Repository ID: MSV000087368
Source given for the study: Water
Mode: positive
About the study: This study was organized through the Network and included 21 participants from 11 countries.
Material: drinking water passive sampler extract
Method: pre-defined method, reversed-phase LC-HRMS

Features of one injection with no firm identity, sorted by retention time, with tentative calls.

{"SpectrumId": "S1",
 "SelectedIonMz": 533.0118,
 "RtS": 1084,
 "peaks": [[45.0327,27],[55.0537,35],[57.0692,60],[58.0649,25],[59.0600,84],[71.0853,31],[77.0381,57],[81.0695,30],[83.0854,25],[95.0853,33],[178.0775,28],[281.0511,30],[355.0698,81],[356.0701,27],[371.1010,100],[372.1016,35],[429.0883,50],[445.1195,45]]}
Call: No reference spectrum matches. Formula: undetermined. By mass alone: 95.0853 C7H11+, 83.0854 C6H11+, 81.0695 C6H9+, 71.0853 C5H11+, 59.0600 C2H7N2+, 58.0649 C3H8N+.

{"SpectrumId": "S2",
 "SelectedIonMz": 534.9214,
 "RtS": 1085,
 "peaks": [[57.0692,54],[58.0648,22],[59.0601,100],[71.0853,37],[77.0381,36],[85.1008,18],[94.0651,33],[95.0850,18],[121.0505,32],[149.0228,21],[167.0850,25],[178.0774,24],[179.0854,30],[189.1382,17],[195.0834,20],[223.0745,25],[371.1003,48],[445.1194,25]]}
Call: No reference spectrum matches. Formula: undetermined. By mass alone: 94.0651 C6H8N+, 71.0853 C5H11+, 59.0601 C2H7N2+, 58.0648 C3H8N+.

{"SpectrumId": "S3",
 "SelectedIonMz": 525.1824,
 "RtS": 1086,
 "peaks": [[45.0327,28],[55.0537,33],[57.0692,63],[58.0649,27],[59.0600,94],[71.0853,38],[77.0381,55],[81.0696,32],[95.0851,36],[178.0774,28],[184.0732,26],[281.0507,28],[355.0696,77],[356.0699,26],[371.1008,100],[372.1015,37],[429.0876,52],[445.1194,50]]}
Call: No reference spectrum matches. Formula: undetermined. By mass alone: 81.0696 C6H9+, 71.0853 C5H11+, 59.0600 C2H7N2+, 58.0649 C3H8N+.

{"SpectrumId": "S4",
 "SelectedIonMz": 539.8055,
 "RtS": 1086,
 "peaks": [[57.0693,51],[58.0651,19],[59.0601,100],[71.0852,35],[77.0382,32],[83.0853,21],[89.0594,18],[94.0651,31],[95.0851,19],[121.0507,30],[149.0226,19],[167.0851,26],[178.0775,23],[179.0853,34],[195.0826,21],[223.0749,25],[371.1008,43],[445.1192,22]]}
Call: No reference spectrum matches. Formula: undetermined. By mass alone: 94.0651 C6H8N+, 89.0594 C4H9O2+, 83.0853 C6H11+, 77.0382 C6H5+, 71.0852 C5H11+, 59.0601 C2H7N2+, 58.0651 C3H8N+.

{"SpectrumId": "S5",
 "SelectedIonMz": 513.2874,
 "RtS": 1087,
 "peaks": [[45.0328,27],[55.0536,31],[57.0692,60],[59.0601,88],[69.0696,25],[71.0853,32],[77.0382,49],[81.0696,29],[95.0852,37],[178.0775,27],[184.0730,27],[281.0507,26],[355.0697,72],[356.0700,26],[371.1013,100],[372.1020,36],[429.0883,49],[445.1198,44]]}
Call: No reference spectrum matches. Formula: undetermined. By mass alone: 95.0852 C7H11+, 81.0696 C6H9+, 77.0382 C6H5+, 71.0853 C5H11+, 69.0696 C5H9+, 59.0601 C2H7N2+.

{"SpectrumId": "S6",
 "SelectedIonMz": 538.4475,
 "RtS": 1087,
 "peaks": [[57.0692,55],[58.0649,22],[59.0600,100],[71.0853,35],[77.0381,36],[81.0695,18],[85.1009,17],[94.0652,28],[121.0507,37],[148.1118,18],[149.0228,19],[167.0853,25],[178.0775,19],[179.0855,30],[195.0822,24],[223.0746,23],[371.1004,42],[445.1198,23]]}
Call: Best ion formula, uncertain: C32H60NO5+. This spectrum alone may not be enough to confirm it.
Annotated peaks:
179.0855 C14H11+
178.0775 C14H10+•
167.0853 C13H11+
149.0228 C8H5O3+
148.1118 C10H14N+
94.0652 C6H8N+
85.1009 C6H13+
81.0695 C6H9+
77.0381 C6H5+
71.0853 C5H11+
58.0649 C3H8N+
57.0692 C4H9+

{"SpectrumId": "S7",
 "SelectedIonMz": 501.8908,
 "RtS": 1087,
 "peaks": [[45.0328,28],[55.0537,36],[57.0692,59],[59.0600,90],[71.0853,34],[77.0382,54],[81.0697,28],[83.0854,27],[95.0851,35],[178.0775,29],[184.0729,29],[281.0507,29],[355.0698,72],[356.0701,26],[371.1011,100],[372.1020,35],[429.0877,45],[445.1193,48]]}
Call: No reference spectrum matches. Formula: undetermined. By mass alone: 83.0854 C6H11+, 81.0697 C6H9+, 77.0382 C6H5+, 71.0853 C5H11+, 59.0600 C2H7N2+.

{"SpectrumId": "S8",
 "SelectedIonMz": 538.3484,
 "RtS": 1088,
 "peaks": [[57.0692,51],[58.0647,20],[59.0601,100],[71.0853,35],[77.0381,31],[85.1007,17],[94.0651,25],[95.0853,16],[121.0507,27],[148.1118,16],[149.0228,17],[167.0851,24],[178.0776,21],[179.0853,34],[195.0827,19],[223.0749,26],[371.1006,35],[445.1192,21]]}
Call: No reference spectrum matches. Formula: undetermined. By mass alone: 148.1118 C10H14N+, 95.0853 C7H11+, 94.0651 C6H8N+, 71.0853 C5H11+, 59.0601 C2H7N2+, 58.0647 C3H8N+.
